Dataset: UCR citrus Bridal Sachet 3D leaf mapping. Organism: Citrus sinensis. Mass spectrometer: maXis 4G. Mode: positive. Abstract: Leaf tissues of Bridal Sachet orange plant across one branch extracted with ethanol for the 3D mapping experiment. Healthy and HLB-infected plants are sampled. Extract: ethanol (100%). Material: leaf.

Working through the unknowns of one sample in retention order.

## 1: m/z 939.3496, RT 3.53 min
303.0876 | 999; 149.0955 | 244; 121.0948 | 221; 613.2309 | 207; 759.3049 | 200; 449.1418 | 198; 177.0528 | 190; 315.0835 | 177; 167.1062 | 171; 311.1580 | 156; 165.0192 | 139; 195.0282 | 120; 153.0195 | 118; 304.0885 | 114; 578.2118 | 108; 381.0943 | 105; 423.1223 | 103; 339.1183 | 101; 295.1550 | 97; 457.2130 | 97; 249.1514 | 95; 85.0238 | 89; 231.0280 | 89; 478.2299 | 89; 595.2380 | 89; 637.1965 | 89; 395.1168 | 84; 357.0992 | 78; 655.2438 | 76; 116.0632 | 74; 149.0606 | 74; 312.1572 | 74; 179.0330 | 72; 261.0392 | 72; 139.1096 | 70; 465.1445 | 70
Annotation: C44H59O22+; most likely C44H58O22 as [M+H]+. No structure assigned. A better scan would help confirm this. (p = 0.74).
Fragment ions: 149.0606 C9H9O2+; 149.0955 C10H13O+; 165.0192 C8H5O4+; 167.1062 C10H15O2+; 177.0528 C10H9O3+; 179.0330 C9H7O4+; 195.0282 C9H7O5+; 231.0280 C12H7O5+; 261.0392 C13H9O6+; 295.1550 C16H23O5+; 303.0876 C16H15O6+; 315.0835 C17H15O6+; 357.0992 C12H21O12+; 381.0943 C21H17O7+; 395.1168 C15H23O12+; 423.1223 C27H19O5+; 449.1418 C22H25O10+; 457.2130 C33H29O2+; 637.1965 C26H37O18+; 655.2438 C27H43O18+

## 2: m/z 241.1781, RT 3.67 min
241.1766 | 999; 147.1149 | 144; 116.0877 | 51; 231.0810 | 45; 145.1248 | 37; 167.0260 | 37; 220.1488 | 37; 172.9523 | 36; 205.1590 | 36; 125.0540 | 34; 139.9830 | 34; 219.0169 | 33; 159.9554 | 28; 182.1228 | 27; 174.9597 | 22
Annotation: Ion formula C12H26NaO3+; adduct and structure open. This ion alone may not settle the call.

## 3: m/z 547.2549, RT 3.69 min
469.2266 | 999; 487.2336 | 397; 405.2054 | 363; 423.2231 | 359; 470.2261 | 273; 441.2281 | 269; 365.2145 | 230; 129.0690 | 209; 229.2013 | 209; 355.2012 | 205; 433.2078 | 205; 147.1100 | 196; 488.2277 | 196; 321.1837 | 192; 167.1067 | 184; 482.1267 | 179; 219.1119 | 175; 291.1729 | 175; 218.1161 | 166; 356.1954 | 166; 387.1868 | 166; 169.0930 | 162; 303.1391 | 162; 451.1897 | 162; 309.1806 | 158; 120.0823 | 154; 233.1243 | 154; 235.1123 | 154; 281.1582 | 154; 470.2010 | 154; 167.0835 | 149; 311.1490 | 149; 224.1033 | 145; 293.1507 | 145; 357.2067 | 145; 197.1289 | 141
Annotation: Formula candidates: C33H36N2NaO4+ (score 0.33, explains 91%). Losses from the precursor: C2H4O2 to 487.2336.

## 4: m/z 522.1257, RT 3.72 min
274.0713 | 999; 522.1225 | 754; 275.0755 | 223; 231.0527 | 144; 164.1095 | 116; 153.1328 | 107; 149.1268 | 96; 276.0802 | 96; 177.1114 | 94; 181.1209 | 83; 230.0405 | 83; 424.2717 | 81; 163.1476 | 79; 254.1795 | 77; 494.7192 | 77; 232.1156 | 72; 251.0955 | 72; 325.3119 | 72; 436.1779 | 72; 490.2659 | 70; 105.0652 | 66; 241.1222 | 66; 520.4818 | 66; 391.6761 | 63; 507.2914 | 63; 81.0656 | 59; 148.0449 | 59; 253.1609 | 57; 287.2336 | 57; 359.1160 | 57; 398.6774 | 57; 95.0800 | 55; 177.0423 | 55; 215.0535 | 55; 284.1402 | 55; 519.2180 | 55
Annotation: Small ions: 163.1476 C12H19+, 149.1268 C6H17N2O2+.

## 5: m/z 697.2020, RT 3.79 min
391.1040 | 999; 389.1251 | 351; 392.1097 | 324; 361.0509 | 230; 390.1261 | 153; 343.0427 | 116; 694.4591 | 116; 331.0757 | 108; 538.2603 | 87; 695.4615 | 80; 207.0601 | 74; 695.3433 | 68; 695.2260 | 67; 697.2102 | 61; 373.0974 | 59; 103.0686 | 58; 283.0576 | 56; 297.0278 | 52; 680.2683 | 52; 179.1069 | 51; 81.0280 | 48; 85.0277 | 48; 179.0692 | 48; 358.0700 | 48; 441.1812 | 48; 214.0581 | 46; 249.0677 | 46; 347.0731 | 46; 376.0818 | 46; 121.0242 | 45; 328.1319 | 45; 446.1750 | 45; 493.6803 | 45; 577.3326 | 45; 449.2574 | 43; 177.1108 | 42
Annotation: Best ion formula, uncertain: C31H37O18+. A better scan would help confirm this. (p = 0.87).
Candidates for C31H36O18 [M+H]+, with the chance of each: COc1cc(-c2oc3c(OC)c(O)c(OC)c(OC)c3c(=O)c2OC2OC(COC(=O)CC(C)(O)CC(=O)O)C(O)C(O)C2O)ccc1O (16%); none of these (84%)
Fragment ions: 85.0277 C4H5O2+; 177.1108 C8H17O4+; 179.0692 C10H11O3+; 179.1069 C11H15O2+; 283.0576 C16H11O5+; 297.0278 C5H13O14+; 343.0427 C17H11O8+; 347.0731 C17H15O8+

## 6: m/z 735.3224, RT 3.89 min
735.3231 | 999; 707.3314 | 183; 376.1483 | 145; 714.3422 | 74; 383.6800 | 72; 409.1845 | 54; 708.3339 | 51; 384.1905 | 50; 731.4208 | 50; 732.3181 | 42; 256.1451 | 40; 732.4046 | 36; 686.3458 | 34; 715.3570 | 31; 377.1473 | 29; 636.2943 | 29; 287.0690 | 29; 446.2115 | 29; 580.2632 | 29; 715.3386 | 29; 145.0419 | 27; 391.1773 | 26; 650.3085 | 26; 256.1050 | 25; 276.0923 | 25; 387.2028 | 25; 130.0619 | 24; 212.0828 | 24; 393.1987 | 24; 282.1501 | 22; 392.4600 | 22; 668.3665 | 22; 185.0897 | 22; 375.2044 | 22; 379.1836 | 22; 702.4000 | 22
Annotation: Tentatively Citrusin II, CC1NC(=O)C2CCCN2C(=O)CNC(=O)CNC(=O)C(Cc2c[nH]c3ccccc23)NC(=O)C(Cc2ccccc2)NC(=O)C2CCCN2C1=O or a related isomer (C37H44N8O7, [M+Na]+). A better scan would help confirm this. (p = 0.51).
Fragment ions: 707.3314 C36H44N8NaO6+ loss of CO; 735.3231 C37H44N8NaO7+ precursor

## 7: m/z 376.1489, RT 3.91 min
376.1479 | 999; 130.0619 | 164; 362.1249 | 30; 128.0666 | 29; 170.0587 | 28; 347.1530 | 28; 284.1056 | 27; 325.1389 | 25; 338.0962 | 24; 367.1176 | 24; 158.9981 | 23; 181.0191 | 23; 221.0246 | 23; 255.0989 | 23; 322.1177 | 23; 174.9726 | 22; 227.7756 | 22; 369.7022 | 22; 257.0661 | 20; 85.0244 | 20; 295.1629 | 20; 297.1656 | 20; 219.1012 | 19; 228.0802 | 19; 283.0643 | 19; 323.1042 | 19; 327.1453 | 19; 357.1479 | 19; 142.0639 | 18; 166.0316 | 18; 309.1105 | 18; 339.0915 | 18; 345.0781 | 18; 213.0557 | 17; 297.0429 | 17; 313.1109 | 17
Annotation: Losses from the precursor: 3 H2O to 322.1177.

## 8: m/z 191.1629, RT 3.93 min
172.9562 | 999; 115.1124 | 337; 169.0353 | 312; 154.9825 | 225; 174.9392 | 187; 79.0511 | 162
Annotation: Ion formula C10H23O3+; adduct and structure open. A better scan would help confirm this.

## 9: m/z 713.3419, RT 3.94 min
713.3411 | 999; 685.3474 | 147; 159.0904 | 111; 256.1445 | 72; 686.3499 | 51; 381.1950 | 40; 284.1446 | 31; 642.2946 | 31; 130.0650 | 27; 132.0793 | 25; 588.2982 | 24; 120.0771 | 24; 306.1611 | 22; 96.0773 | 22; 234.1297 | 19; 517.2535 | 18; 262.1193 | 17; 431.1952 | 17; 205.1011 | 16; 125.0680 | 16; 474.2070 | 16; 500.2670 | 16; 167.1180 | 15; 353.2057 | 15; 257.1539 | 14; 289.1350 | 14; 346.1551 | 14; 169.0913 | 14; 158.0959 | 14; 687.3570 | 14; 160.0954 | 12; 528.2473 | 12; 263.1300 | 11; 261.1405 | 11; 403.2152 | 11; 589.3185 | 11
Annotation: C37H45N8O7+; most likely C37H44N8O7 as [M+H]+. No structure assigned. A better scan would help confirm this. (p = 0.93).
Candidates for C37H44N8O7 [M+H]+, with the chance of each: CC1NC(=O)CNC(=O)CNC(=O)C(Cc2ccccc2)NC(=O)C(Cc2c[nH]c3ccccc23)NC(=O)C2CCCN2C(=O)C2CCCN2C1=O (in silico) (19%); none of these (81%)
Fragment ions: 120.0771 C3H10N3O2+; 130.0650 C9H8N+; 132.0793 C9H10N+; 158.0959 C11H12N+; 159.0904 C10H11N2+; 167.1180 C9H15N2O+; 205.1011 C16H13+; 256.1445 C15H18N3O+; 306.1611 C19H20N3O+; 642.2946 C35H40N5O7+ loss of C2H5N3; 685.3474 C36H45N8O6+ loss of CO; 713.3411 C37H45N8O7+ precursor

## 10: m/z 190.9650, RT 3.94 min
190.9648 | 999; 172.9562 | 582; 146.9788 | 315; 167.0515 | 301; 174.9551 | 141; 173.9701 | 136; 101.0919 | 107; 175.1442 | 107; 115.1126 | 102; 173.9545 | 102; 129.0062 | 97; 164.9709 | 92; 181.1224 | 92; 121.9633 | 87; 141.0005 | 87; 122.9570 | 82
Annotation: Ion formula C7H5Cl2O2+; adduct and structure open. A better scan would help confirm this.

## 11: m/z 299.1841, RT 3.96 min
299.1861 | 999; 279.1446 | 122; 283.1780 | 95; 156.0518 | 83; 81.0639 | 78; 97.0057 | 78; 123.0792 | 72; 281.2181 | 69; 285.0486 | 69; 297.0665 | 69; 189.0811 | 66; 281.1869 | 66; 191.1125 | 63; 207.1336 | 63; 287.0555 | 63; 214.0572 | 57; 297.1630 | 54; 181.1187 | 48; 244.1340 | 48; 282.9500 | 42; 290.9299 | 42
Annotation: Best ion formula, uncertain: C16H27O5+. A better scan would help confirm this.

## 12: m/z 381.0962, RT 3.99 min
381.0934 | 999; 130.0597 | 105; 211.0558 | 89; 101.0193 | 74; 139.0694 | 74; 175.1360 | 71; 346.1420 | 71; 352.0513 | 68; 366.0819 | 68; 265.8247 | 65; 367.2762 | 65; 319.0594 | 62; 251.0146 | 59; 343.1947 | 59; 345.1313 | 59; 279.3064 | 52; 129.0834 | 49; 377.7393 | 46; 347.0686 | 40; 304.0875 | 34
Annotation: Best ion formula, uncertain: C19H18NaO7+. A better scan would help confirm this.

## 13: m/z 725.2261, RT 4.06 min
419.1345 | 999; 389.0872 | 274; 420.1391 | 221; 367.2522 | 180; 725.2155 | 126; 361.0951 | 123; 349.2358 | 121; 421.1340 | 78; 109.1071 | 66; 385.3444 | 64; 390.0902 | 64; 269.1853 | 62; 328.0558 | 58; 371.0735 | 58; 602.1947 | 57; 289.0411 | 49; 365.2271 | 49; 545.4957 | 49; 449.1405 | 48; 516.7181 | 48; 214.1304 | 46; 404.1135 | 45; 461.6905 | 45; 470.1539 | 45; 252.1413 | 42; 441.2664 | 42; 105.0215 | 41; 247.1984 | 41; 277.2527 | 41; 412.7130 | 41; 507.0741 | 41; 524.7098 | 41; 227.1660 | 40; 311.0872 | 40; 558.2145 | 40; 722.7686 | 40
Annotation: C33H41O18+; most likely C33H40O18 as [M+H]+. No structure assigned. (p = 0.74).
Candidates for C33H40O18 [M+H]+, with the chance of each: Natsudaidain 3-(4-O-3-hydroxy-3-methylglutaroylglucoside), COc1ccc(-c2oc3c(OC)c(OC)c(OC)c(OC)c3c(=O)c2OC2OC(CO)C(OC(=O)CC(C)(O)CC(=O)O)C(O)C2O)cc1OC (20%); COc1ccc(-c2oc3c(OC)c(OC)c(OC)c(OC)c3c(=O)c2OC2OC(COC(=O)CC(C)(O)CC(=O)O)C(O)C(O)C2O)cc1OC (19%); none of these (61%)
Fragment ions: 277.2527 C19H33O+; 289.0411 C7H13O12+; 349.2358 C21H33O4+; 361.0951 C11H21O13+; 365.2271 C28H29+; 371.0735 C19H15O8+; 389.0872 C19H17O9+; 421.1340 C17H25O12+; 449.1405 C22H25O10+; 507.0741 C22H19O14+

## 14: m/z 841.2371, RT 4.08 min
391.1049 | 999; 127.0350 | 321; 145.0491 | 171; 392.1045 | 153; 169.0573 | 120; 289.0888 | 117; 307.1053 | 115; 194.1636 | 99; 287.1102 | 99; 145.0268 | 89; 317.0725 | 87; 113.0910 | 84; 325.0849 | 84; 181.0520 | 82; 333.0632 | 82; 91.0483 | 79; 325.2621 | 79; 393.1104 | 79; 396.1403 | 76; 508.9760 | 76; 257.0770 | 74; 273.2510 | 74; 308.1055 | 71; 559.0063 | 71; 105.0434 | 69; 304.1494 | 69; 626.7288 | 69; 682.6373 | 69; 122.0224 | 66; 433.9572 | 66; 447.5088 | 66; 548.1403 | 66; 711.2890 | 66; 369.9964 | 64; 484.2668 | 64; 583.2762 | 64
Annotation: Best ion formula, uncertain: C37H45O22+. A better scan would help confirm this. (p = 0.79).
Fragment ions: 145.0268 C9H5O2+; 145.0491 C6H9O4+; 287.1102 C13H19O7+; 289.0888 C12H17O8+; 317.0725 C9H17O12+; 325.0849 C22H13O3+; 333.0632 C9H17O13+; 391.1049 C12H23O14+; 559.0063 C16H15O22+

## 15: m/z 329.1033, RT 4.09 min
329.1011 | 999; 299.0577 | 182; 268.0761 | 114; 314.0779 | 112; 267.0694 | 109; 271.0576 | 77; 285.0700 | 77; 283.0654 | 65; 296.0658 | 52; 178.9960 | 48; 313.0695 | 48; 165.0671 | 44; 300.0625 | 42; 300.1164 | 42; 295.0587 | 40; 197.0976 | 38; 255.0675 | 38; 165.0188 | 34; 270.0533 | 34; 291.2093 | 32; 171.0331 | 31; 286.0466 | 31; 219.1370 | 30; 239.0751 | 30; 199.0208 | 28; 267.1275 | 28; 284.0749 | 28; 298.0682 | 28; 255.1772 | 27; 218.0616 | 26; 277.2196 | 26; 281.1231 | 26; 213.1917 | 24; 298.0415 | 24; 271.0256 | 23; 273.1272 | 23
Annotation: Best ion formula, uncertain: C18H17O6+.

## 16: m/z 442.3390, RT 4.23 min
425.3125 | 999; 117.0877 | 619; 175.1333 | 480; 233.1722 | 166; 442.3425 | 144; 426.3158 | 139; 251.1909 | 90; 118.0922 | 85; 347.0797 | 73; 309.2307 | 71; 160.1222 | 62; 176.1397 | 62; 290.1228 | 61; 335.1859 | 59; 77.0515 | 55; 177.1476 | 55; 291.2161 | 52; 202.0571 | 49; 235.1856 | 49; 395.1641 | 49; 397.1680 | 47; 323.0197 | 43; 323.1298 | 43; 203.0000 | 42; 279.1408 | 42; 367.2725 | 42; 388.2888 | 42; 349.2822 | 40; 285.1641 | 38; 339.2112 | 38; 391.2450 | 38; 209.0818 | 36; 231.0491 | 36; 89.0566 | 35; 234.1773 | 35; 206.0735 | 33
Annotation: Best ion formula, uncertain: C21H48NO8+. This ion alone may not settle the call. (p = 0.69).
Fragment ions: 175.1333 C9H19O3+; 177.1476 C9H21O3+; 233.1722 C12H25O4+; 425.3125 C21H45O8+ loss of NH3
